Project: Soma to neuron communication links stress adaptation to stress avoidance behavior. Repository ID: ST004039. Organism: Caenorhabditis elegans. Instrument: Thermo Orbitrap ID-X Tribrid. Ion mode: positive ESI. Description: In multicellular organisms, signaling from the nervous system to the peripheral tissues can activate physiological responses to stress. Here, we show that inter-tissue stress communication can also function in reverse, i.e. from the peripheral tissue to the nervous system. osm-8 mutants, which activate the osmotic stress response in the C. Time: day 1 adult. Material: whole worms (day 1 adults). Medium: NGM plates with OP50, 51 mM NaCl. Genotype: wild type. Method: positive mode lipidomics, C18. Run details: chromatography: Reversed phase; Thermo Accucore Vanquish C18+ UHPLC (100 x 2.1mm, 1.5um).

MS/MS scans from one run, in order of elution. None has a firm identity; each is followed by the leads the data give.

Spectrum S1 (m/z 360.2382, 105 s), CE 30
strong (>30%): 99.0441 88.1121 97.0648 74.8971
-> Ion formula probably C18H34NO6+. Confidence 0.60. The spectrum may be mixed.
Annotated peaks: 99.0441: C5H7O2+; 97.0648: C6H9O+; 88.1121: C5H14N+

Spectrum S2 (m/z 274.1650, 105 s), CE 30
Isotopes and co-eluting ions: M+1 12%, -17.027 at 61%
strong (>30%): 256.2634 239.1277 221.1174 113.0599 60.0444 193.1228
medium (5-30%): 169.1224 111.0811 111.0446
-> The ion is C13H24NO5+. Confidence 0.99.
Annotated peaks: 239.1277: C13H19O4+ loss of H2O + NH3; 221.1174: C13H17O3+ loss of 2 H2O + NH3; 193.1228: C12H17O2+ loss of CH7NO3; 169.1224: C10H17O2+; 113.0599: C6H9O2+; 111.0811: C7H11O+; 111.0446: C6H7O2+

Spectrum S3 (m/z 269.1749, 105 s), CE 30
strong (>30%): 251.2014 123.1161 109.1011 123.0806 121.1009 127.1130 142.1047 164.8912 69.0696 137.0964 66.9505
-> The ion is C15H25O4+. This scan alone may not settle the call. Confidence 0.97. The spectrum may be mixed.
Annotated peaks: 137.0964: C9H13O+; 123.1161: C9H15+; 123.0806: C8H11O+; 121.1009: C9H13+; 109.1011: C8H13+; 69.0696: C5H9+

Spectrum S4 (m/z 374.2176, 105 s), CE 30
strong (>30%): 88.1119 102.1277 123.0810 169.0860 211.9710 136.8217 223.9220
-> Ion formula probably C18H32NO7+. This scan alone may not settle the call. Confidence 0.84. The spectrum may be mixed.
Annotated peaks: 169.0860: C9H13O3+; 123.0810: C8H11O+; 102.1277: C6H16N+; 88.1119: C5H14N+

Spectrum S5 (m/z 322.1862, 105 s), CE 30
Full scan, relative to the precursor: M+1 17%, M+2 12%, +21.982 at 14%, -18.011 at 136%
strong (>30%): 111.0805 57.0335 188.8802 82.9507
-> Ion formula probably C14H28NO7+. Another ion of the same compound would help confirm this. Confidence 0.77.
Annotated peaks: 111.0805: C7H11O+; 57.0335: C3H5O+

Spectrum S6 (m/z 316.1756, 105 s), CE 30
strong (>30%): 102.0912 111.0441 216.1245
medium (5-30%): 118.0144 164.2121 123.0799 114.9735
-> The ion is C15H26NO6+. This scan alone may not settle the call. Confidence 0.90. The spectrum may be mixed.
Annotated peaks: 123.0799: C8H11O+; 111.0441: C6H7O2+; 102.0912: C5H12NO+

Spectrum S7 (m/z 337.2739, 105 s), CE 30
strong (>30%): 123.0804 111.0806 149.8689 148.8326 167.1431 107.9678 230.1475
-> Ion formula probably C21H37O3+. Confidence 0.65. The spectrum may be mixed.
Annotated peaks: 167.1431: C11H19O+; 123.0804: C8H11O+; 111.0806: C7H11O+

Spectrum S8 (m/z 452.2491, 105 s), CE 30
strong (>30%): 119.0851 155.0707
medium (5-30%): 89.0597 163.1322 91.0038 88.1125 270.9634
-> Ion formula probably C20H38NO10+. Confidence 0.55. The spectrum may be mixed.
Annotated peaks: 163.1322: C8H19O3+; 155.0707: C8H11O3+; 119.0851: C9H11+; 89.0597: C4H9O2+

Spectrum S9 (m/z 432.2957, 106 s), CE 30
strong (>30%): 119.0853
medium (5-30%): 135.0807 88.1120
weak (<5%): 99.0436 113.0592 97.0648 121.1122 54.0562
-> Ranked ion formulas (unconfirmed): C22H42NO7+ 0.91. Assuming C22H42NO7+: fragments: 135.0807 C9H11O+, 119.0853 C9H11+. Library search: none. The spectrum may be mixed.

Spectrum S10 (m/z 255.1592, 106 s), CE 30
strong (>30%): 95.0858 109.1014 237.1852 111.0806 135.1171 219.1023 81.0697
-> Ion formula probably C14H23O4+. Confidence 0.65. The spectrum may be mixed.
Structure candidates for C14H22O4 [M+H]+, most likely first: CC(=O)OCC1C(C)C=CC(C)C1COC(C)=O: 0.14; 7-deoxybotrylactone, CC1CC2(C)OC(C)(C1)C1(C)OC(=O)C(C)C2O1: 0.07; CC(=O)OC=C(C)C1CCC(C)C1COC(C)=O: 0.05; none of these: 0.74
Annotated peaks: 135.1171: C10H15+; 111.0806: C7H11O+; 109.1014: C8H13+; 95.0858: C7H11+; 81.0697: C6H9+

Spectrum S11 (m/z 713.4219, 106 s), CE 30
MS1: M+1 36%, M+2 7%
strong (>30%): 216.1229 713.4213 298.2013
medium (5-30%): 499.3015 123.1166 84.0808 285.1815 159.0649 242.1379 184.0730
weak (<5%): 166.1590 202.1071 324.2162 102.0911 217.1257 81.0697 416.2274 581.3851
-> Low-mass fragments fit 159.0649 C7H11O4+, 123.1166 C9H15+, 84.0808 C5H10N+. No confident formula. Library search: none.

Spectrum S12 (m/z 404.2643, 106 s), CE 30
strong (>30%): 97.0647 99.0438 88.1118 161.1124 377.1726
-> Ion formula probably C20H38NO7+. This scan alone may not settle the call. Confidence 0.76. The spectrum may be mixed.
Annotated peaks: 99.0438: C5H7O2+; 97.0647: C6H9O+; 88.1118: C5H14N+

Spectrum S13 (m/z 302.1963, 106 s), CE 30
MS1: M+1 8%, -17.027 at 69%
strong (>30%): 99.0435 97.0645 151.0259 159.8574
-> Ion formula probably C15H28NO5+. This scan alone may not settle the call. Confidence 0.88.
Annotated peaks: 99.0435: C5H7O2+; 97.0645: C6H9O+

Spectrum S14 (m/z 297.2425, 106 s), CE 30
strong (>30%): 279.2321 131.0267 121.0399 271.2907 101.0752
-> Ion C18H33O3+, likely [M+H]+ of C18H32O3; structure open. Some main peaks are unassigned, so the spectrum may be mixed. The spectrum may be mixed.

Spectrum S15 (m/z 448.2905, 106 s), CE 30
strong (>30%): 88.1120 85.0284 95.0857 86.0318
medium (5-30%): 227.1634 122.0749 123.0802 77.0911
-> Ranked ion formulas (unconfirmed): C22H42NO8+ 0.87. Assuming C22H42NO8+: assigned ions: 227.1634 C13H23O3+, 123.0802 C8H11O+, 95.0857 C7H11+, 85.0284 C4H5O2+. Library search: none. The spectrum may be mixed.
